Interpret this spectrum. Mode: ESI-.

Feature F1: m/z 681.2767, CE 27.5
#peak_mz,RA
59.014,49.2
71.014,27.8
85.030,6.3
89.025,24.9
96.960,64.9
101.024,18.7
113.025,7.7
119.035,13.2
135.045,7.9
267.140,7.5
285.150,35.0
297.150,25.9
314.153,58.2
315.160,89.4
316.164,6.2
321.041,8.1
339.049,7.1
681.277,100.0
Ion formula probably C33H45O15-.
Fragment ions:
  m/z 59.014 C2H3O2-
  m/z 71.014 C3H3O2-
  m/z 85.030 C4H5O2-
  m/z 89.025 C3H5O3-
  m/z 101.024 C4H5O3-
  m/z 113.025 C5H5O3-
  m/z 119.035 C4H7O4-
  m/z 135.045 C8H7O2-
  m/z 267.140 C18H19O2-
  m/z 285.150 C18H21O3-
  m/z 297.150 C19H21O3-
  m/z 314.153 C19H22O4-•
  m/z 315.160 C19H23O4-
  m/z 681.277 precursor
